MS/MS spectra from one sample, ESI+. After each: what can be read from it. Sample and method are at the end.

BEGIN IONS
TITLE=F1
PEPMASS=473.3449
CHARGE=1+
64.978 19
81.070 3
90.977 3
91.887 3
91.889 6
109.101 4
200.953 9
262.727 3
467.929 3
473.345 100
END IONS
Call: The ion is C24H50NaO7+. Another ion of the same compound would help confirm this. tR 6.0 min.

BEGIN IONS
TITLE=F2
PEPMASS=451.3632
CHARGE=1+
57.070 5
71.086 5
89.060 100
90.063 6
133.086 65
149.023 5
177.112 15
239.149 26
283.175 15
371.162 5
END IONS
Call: Tentatively Hexaethylene glycol monododecyl ether, CCCCCCCCCCCCOCCOCCOCCOCCOCCOCCO or a related isomer (C24H50O7, [M+H]+). tR 6.0 min.
Assigned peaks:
  m/z 57.070 C4H9+
  m/z 71.086 C5H11+
  m/z 239.149 C10H23O6+
  m/z 283.175 C12H27O7+
Chance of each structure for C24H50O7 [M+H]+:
  53% Hexaethylene glycol monododecyl ether, CCCCCCCCCCCCOCCOCCOCCOCCOCCOCCO
  47% other

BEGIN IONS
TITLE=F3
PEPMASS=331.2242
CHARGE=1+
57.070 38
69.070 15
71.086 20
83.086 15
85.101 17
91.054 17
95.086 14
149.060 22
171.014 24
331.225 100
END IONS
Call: Tentative composition C19H32NaO3+. Another ion of the same compound would help confirm this. tR 6.0 min.
Assigned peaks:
  m/z 57.070 C4H9+
  m/z 69.070 C5H9+
  m/z 71.086 C5H11+
  m/z 83.086 C6H11+
  m/z 85.101 C6H13+
  m/z 91.054 C7H7+
  m/z 95.086 C7H11+
  m/z 149.060 C9H9O2+
  m/z 331.225 precursor

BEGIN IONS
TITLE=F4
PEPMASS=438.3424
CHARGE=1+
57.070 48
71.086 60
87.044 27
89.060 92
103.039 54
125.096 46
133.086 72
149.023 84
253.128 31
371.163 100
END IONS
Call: Tentative composition C22H48NO7+. tR 6.0 min.
Assigned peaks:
  m/z 57.070 C4H9+
  m/z 71.086 C5H11+
  m/z 87.044 C4H7O2+
  m/z 89.060 C4H9O2+
  m/z 103.039 C4H7O3+
  m/z 125.096 C8H13O+
  m/z 133.086 C6H13O3+
  m/z 253.128 C10H21O7+
Chance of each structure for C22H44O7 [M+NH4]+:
  17% 3,6,9,12,15-Pentaoxaheptacosanoicacid, CCCCCCCCCCCCOCCOCCOCCOCCOCC(=O)O
  7% CCCCCCCCCCCCOC(=O)COCCOCCOCCOCCO (in silico)
  76% other

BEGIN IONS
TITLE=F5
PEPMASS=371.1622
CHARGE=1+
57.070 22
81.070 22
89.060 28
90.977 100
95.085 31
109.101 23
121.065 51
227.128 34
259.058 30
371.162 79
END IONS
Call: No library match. No confident formula. Fragments with one fitting formula: 121.065 C8H9O+, 109.101 C8H13+, 95.085 C7H11+, 89.060 C4H9O2+, 81.070 C6H9+, 57.070 C4H9+. Often a marker: 89.060 (polyethylene glycol unit); isomers are possible. tR 6.0 min.

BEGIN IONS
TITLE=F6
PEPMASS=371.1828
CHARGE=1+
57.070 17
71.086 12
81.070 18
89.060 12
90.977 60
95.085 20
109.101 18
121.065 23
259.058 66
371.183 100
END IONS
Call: Tentative composition C20H28NaO5+. tR 6.1 min.
Assigned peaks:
  m/z 57.070 C4H9+
  m/z 71.086 C5H11+
  m/z 81.070 C6H9+
  m/z 95.085 C7H11+
  m/z 109.101 C8H13+
  m/z 121.065 C8H9O+
  m/z 259.058 C12H12NaO5+
  m/z 371.183 precursor

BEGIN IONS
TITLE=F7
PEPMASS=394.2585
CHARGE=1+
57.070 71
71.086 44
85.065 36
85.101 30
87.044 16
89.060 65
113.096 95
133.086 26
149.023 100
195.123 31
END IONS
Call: C22H36NO5+; most likely C22H32O5 as [M+NH4]+. No structure assigned. tR 6.1 min.
Assigned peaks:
  m/z 57.070 C4H9+
  m/z 71.086 C5H11+
  m/z 85.065 C5H9O+
  m/z 85.101 C6H13+
  m/z 87.044 C4H7O2+
  m/z 113.096 C7H13O+
  m/z 149.023 C8H5O3+
  m/z 195.123 C8H19O5+

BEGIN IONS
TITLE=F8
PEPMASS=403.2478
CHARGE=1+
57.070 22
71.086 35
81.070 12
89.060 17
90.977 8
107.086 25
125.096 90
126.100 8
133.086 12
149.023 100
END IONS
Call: C24H35O5+; most likely C24H34O5 as [M+H]+. No structure assigned. tR 6.1 min.
Assigned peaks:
  m/z 57.070 C4H9+
  m/z 71.086 C5H11+
  m/z 81.070 C6H9+
  m/z 107.086 C8H11+
  m/z 125.096 C8H13O+
  m/z 149.023 C8H5O3+

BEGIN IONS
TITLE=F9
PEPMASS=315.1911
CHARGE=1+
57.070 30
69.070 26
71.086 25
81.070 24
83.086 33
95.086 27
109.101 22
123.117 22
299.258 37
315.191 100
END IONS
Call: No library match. No confident formula. Fragments with one fitting formula: 123.117 C9H15+, 109.101 C8H13+, 95.086 C7H11+, 83.086 C6H11+, 81.070 C6H9+, 71.086 C5H11+, 69.070 C5H9+, 57.070 C4H9+. tR 6.1 min.

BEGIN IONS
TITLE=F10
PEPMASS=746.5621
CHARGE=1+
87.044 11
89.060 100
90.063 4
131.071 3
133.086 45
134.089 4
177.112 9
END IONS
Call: C37H80NO13+; most likely C37H76O13 as [M+NH4]+. No structure assigned. tR 6.1 min.
Assigned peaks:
  m/z 87.044 C4H7O2+
  m/z 89.060 C4H9O2+
  m/z 133.086 C6H13O3+
  m/z 177.112 C8H17O4+
Chance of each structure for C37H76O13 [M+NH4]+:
  46% CCCCCCCCCCCCCOCCOCCOCCOCCOCCOCCOCCOCCOCCOCCOCCOCCO
  4% CC(C)CCCCCCCCCCOCCOCCOCCOCCOCCOCCOCCOCCOCCOCCOCCOCCO
  50% other

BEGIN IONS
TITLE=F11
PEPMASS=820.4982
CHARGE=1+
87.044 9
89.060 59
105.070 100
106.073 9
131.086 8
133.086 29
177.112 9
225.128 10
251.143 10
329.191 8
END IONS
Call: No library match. No confident formula. Fragments with one fitting formula: 133.086 C6H13O3+, 131.086 C10H11+, 105.070 C8H9+, 89.060 C4H9O2+, 87.044 C4H7O2+. Often a marker: 133.086 (polyethylene glycol unit), 89.060 (polyethylene glycol unit); isomers are possible. tR 6.2 min.

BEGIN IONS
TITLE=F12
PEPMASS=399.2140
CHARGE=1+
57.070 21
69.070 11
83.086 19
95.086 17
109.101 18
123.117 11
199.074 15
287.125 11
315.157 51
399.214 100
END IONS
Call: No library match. Formula candidates: C17H36O8P+ (score 0.32, explains 75%). Fragments with one fitting formula: 123.117 C9H15+, 109.101 C8H13+, 95.086 C7H11+, 83.086 C6H11+, 69.070 C5H9+, 57.070 C4H9+. tR 6.2 min.

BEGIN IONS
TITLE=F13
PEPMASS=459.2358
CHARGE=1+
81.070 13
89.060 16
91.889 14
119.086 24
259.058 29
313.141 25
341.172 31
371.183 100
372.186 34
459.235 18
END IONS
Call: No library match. No confident formula. Fragments with one fitting formula: 119.086 C9H11+, 89.060 C4H9O2+, 81.070 C6H9+. Often a marker: 89.060 (polyethylene glycol unit); isomers are possible. tR 6.2 min.

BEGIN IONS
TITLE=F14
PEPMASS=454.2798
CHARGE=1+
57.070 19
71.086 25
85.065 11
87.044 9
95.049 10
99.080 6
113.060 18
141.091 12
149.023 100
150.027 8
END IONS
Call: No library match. Formula candidates: C24H40NO7+ (score 0.85, explains 92%). Assuming C24H40NO7+: fragments: 149.023 C8H5O3+, 141.091 C8H13O2+, 113.060 C6H9O2+, 99.080 C6H11O+, 95.049 C6H7O+, 87.044 C4H7O2+, 85.065 C5H9O+, 71.086 C5H11+, 57.070 C4H9+. tR 6.2 min.

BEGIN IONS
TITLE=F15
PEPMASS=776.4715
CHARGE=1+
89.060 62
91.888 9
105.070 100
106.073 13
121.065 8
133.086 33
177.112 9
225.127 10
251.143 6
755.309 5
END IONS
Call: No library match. No confident formula. Fragments with one fitting formula: 133.086 C6H13O3+, 121.065 C8H9O+, 105.070 C8H9+, 89.060 C4H9O2+. Often a marker: 133.086 (polyethylene glycol unit), 89.060 (polyethylene glycol unit); isomers are possible. tR 6.3 min.

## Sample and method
Mass spectrometer: Q Exactive
Study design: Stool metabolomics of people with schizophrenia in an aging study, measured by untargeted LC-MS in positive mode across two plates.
Sample: run type: blank
Title: Schizophrenia and aging study
Tags: Metabolomics, Stool, LC/MS
Accession: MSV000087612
